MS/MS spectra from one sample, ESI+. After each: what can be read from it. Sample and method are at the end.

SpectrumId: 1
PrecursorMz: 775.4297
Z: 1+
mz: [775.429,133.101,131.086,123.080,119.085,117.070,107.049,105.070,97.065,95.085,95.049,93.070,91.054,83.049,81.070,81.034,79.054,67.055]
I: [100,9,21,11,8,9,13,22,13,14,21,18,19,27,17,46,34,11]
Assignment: Fragments with one fitting formula: 131.086 C10H11+, 123.080 C8H11O+, 119.085 C9H11+, 117.070 C9H9+, 107.049 C7H7O+, 105.070 C8H9+, 97.065 C6H9O+, 95.085 C7H11+, 95.049 C6H7O+, 93.070 C7H9+, 91.054 C7H7+, 83.049 C5H7O+, 81.070 C6H9+, 81.034 C5H5O+, 79.054 C6H7+, 67.055 C5H7+. Possible markers: 91.054 (benzyl or tropylium). No formula scored well. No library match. Eluted at 3.3 min.

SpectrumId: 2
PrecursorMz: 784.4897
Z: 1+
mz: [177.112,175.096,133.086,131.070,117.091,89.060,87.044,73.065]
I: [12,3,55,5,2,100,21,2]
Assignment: Likely HO-PEG17-OH, OCCOCCOCCOCCOCCOCCOCCOCCOCCOCCOCCOCCOCCOCCOCCOCCOCCO (C34H70O18, [M+NH4]+). Class: Organooxygen compounds. Eluted at 3.3 min.
Ranked candidates for C34H70O18 [M+NH4]+: HO-PEG17-OH, OCCOCCOCCOCCOCCOCCOCCOCCOCCOCCOCCOCCOCCOCCOCCOCCOCCO, p=87%; none of these, p=13%
Assigned peaks: 177.112 = C8H17O4+ from *CCOCCOCCOCCO; 131.070 = C6H11O3+; 89.060 = C4H9O2+ from *CCOCCO; 87.044 = C4H7O2+

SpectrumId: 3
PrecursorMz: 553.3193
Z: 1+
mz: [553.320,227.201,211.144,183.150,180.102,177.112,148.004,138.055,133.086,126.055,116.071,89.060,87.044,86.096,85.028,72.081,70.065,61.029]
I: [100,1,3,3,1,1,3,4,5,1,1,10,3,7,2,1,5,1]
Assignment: Fragments with one fitting formula: 138.055 C7H8NO2+, 126.055 C6H8NO2+, 116.071 C5H10NO2+, 89.060 C4H9O2+, 87.044 C4H7O2+, 86.096 C5H12N+, 85.028 C4H5O2+, 72.081 C4H10N+, 70.065 C4H8N+, 61.029 C2H5O2+. Possible markers: 89.060 (polyethylene glycol unit), 86.096 (leucine or isoleucine immonium), 70.065 (proline immonium). No formula scored well. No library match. Eluted at 3.3 min.

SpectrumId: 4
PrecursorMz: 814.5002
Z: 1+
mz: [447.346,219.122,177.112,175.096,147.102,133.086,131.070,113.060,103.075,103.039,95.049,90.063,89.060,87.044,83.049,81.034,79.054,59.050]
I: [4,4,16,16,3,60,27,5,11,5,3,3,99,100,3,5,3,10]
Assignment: Likely formula C35H72O19 ([M+NH4]+, ion C35H76NO19+). This scan alone may not settle the call. Eluted at 3.4 min.
Ranked candidates for C35H72O19 [M+NH4]+: OCCOCCOCCOCCOCCOCCOCCOCCOCCOCCOCCOCCOCCOCCOCCOCCOCC(O)CO (in silico), p=6%; OCCOCCOCCOCCOCC(COCCOCCOCCO)(COCCOCCOCCOCCO)COCCOCCOCCOCCO, p=4%; none of these, p=90%
Assigned peaks: 447.346 = C28H47O4+; 219.122 = C10H19O5+; 177.112 = C8H17O4+; 175.096 = C8H15O4+; 131.070 = C6H11O3+; 113.060 = C6H9O2+; 103.075 = C5H11O2+; 103.039 = C4H7O3+; 89.060 = C4H9O2+; 87.044 = C4H7O2+; 81.034 = C5H5O+; 59.050 = C3H7O+

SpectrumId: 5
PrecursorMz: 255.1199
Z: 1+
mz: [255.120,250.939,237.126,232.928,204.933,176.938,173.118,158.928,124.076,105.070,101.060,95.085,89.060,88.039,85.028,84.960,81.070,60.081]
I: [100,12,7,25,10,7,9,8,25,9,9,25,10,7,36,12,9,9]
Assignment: Fragments with one fitting formula: 173.118 C9H17O3+, 124.076 C7H10NO+, 105.070 C8H9+, 101.060 C5H9O2+, 95.085 C7H11+, 89.060 C4H9O2+, 88.039 C3H6NO2+, 85.028 C4H5O2+, 81.070 C6H9+, 60.081 C3H10N+. Possible markers: 89.060 (polyethylene glycol unit), 85.028 (the acylcarnitine marker). No formula scored well. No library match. Eluted at 3.4 min.

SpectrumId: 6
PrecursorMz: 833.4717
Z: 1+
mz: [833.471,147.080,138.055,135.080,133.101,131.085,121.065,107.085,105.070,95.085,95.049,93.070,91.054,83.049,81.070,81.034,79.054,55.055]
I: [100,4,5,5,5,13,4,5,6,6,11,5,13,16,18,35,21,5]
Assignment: [M+Na]+ of C36H74O19; best candidate, uncertain: OCCOCCOCCOCCOCCOCCOCCOCCOCCOCCOCCOCCOCCOCCOCCOCCOCCOCCO. Class: Organooxygen compounds. This ion alone may not settle the call. Eluted at 3.4 min.
Assigned peaks: 833.471 = C36H74NaO19+ (precursor); 147.080 = C10H11O+; 135.080 = C9H11O+; 131.085 = C10H11+; 121.065 = C8H9O+; 107.085 = C8H11+; 105.070 = C8H9+; 95.085 = C7H11+; 95.049 = C6H7O+; 93.070 = C7H9+; 91.054 = C7H7+; 83.049 = C5H7O+; 81.070 = C6H9+; 81.034 = C5H5O+; 79.054 = C6H7+; 55.055 = C4H7+

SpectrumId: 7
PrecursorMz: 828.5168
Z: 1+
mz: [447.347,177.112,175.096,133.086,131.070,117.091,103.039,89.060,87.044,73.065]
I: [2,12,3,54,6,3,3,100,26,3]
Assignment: Likely OCCOCCOCCOCCOCCOCCOCCOCCOCCOCCOCCOCCOCCOCCOCCOCCOCCOCCO (C36H74O19, [M+NH4]+). Class: Organooxygen compounds. Eluted at 3.4 min.
Ranked candidates for C36H74O19 [M+NH4]+: OCCOCCOCCOCCOCCOCCOCCOCCOCCOCCOCCOCCOCCOCCOCCOCCOCCOCCO, p=70%; none of these, p=30%
Assigned peaks: 177.112 = C8H17O4+ from *CCOCCOCCOCCO; 131.070 = C6H11O3+; 89.060 = C4H9O2+ from *CCOCCO; 87.044 = C4H7O2+

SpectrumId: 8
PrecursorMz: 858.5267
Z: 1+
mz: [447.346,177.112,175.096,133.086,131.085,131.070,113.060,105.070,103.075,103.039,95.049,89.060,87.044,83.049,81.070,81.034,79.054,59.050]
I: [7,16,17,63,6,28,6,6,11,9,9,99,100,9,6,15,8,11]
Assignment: Fragments with one fitting formula: 131.085 C10H11+, 131.070 C6H11O3+, 113.060 C6H9O2+, 105.070 C8H9+, 103.075 C5H11O2+, 103.039 C4H7O3+, 95.049 C6H7O+, 89.060 C4H9O2+, 87.044 C4H7O2+, 83.049 C5H7O+, 81.070 C6H9+, 81.034 C5H5O+, 79.054 C6H7+, 59.050 C3H7O+. Possible markers: 89.060 (polyethylene glycol unit). No formula scored well. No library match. Eluted at 3.4 min.

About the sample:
Source: Homo sapiens
Mass spectrometer: Q Exactive
Study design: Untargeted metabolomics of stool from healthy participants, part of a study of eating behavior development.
This injection: method: C18 RP-UHPLC, Q Exactive, positive mode; clinical group: healthy; material: stool; extract: ethanol-water (9:1)
Study: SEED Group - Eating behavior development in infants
Keywords: Metabolomics
Accession: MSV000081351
